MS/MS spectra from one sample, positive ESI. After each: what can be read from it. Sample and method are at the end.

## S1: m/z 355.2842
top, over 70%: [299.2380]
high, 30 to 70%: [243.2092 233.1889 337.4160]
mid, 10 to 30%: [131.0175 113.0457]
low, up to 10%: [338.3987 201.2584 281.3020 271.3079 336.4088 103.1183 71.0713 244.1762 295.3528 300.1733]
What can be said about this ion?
Ion formula probably C21H39O4+. Retention time: 32.8 min.

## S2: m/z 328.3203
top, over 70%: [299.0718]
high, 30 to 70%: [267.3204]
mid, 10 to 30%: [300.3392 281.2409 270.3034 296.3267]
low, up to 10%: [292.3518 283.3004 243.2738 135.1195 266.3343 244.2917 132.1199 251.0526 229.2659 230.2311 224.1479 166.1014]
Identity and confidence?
Ion formula probably C20H42NO2+. Some main peaks are unassigned, so the spectrum may be mixed. Retention time: 32.8 min.

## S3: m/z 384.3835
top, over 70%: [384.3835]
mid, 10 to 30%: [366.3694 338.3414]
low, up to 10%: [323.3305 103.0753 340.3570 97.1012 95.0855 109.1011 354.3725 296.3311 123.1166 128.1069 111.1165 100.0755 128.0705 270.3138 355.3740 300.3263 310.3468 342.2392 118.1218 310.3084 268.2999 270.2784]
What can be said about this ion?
C24H50NO2+; most likely C24H49NO2 as [M+H]+. No structure assigned. Retention time: 32.9 min.
Annotated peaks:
95.0855 C7H11+
97.1012 C7H13+
100.0755 C5H10NO+
103.0753 C5H11O2+
109.1011 C8H13+
111.1165 C8H15+
118.1218 C6H16NO+
123.1166 C9H15+
128.1069 C7H14NO+
268.2999 C18H38N+
270.2784 C17H36NO+
270.3138 C18H40N+
296.3311 C20H42N+ (C4H8O2 lost)
300.3263 C19H42NO+ (C5H8O lost)
310.3084 C20H40NO+ (C4H10O lost)
310.3468 C21H44N+ (C3H6O2 lost)
323.3305 C22H43O+ (C2H7NO lost)
338.3414 C22H44NO+ (C2H6O lost)
340.3570 C22H46NO+ (C2H4O lost)
354.3725 C23H48NO+ (CH2O lost)
384.3835 C24H50NO2+ precursor
Structure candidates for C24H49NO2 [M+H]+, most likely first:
0.16 6-hydroxy-N-octadecylhexanamide, CCCCCCCCCCCCCCCCCCNC(=O)CCCCCO
0.10 NAE 22:0, CCCCCCCCCCCCCCCCCCCCCC(=O)NCCO
0.09 2-[2-hydroxyethyl(icos-1-enyl)amino]ethanol, CCCCCCCCCCCCCCCCCCC=CN(CCO)CCO
0.07 4-methyl-2-(octadecylamino)pentanoic acid, CCCCCCCCCCCCCCCCCCNC(CC(C)C)C(=O)O
0.58 not listed

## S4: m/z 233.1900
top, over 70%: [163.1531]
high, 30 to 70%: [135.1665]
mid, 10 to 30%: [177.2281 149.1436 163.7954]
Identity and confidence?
The ion is C16H25O+. This scan alone may not settle the call. Some main peaks are unassigned, so the spectrum may be mixed. Retention time: 32.7 min.

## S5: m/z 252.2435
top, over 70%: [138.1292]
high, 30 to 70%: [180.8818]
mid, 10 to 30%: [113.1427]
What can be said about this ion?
Ion formula probably C15H30N3+. This scan alone may not settle the call. Retention time: 32.7 min.

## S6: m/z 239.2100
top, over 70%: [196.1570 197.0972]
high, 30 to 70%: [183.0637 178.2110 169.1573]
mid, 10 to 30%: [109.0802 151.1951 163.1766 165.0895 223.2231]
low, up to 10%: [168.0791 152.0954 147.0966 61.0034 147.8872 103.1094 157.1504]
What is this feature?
The ion is C14H27N2O+. This scan alone may not settle the call. Some main peaks are unassigned, so the spectrum may be mixed. Retention time: 32.8 min.

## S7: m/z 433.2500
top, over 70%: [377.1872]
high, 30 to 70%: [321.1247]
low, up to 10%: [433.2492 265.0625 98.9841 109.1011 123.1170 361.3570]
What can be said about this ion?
C25H38O4P+; most likely C25H37O4P as [M+H]+. No structure assigned. Retention time: 33.0 min.
Annotated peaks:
98.9841 H4O4P+
265.0625 C13H14O4P+
321.1247 C17H22O4P+
377.1872 C21H30O4P+ (C4H8 lost)
433.2492 C25H38O4P+ precursor

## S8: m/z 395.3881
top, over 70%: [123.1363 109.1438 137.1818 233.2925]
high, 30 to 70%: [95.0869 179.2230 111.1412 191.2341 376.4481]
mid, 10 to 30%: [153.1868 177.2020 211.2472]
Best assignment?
The ion is C26H51O2+. This scan alone may not settle the call. Some main peaks are unassigned, so the spectrum may be mixed. Retention time: 32.9 min.

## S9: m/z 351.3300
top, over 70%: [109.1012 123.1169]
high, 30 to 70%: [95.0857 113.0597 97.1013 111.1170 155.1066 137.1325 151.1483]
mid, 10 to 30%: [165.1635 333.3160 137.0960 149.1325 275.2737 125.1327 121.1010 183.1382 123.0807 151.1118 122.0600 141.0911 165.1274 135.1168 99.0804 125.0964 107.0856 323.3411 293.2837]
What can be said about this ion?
By mass alone: 151.1483 C11H19+, 149.1325 C11H17+, 137.1325 C10H17+, 135.1168 C10H15+, 125.1327 C9H17+, 125.0964 C8H13O+, 123.1169 C9H15+, 123.0807 C8H11O+, 121.1010 C9H13+, 111.1170 C8H15+, 109.1012 C8H13+, 107.0856 C8H11+, 97.1013 C7H13+, 95.0857 C7H11+. Retention time: 32.7 min.

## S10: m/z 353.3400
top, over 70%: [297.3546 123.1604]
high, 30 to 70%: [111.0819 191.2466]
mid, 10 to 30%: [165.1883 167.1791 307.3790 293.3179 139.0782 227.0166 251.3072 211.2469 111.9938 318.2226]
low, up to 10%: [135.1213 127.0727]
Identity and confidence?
Losses from the precursor: C2H4O2 to 293.3179. By mass alone: 167.1791 C12H23+. Retention time: 32.7 min.

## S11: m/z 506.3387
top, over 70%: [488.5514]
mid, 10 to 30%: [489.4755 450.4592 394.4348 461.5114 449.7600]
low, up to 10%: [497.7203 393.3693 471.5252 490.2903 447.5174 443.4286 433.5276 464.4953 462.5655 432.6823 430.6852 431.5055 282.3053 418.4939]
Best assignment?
Ion formula probably C29H49NO4P+. This ion alone may not settle the call. Some main peaks are unassigned, so the spectrum may be mixed. Retention time: 33.0 min.

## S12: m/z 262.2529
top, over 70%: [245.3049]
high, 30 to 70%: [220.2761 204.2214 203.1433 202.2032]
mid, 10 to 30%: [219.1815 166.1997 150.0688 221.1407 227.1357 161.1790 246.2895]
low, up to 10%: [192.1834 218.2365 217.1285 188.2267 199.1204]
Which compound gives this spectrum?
Ion formula probably C18H32N+. This scan alone may not settle the call. Some main peaks are unassigned, so the spectrum may be mixed. Retention time: 32.9 min.

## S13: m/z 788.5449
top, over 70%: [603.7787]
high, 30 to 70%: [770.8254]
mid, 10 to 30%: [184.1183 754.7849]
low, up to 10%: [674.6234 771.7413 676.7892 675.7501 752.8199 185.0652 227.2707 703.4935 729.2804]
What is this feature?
Ion formula probably C42H79NO10P+. This scan alone may not settle the call. Some main peaks are unassigned, so the spectrum may be mixed. Retention time: 32.7 min.

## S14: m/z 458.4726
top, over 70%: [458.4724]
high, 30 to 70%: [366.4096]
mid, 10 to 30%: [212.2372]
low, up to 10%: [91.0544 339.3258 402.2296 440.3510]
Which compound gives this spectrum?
[M]+ of C32H60N; probably benzyl-didodecyl-methylazanium, CCCCCCCCCCCC[N+](C)(CCCCCCCCCCCC)Cc1ccccc1 or a near isomer. Retention time: 32.8 min.
Annotated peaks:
91.0544 C7H7+
212.2372 C14H30N+
366.4096 C25H52N+ (C7H8 lost)
458.4724 C32H60N+ precursor
Structure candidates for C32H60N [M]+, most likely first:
0.75 benzyl-didodecyl-methylazanium, CCCCCCCCCCCC[N+](C)(CCCCCCCCCCCC)Cc1ccccc1
0.25 not listed

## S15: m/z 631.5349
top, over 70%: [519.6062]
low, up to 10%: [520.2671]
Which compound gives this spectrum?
Reads as inorganic or metal-containing ion. This scan alone may not settle the call. Retention time: 32.9 min.

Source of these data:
Organism: Homo sapiens
Acquired on: LTQ Orbitrap Velos
Method: lipidomics LC-MS/MS positive mode, HSS T3 column, LTQ Orbitrap Velos
Time: 24 h
Treatment: mock infection
Material: primary human airway epithelial cells
Title: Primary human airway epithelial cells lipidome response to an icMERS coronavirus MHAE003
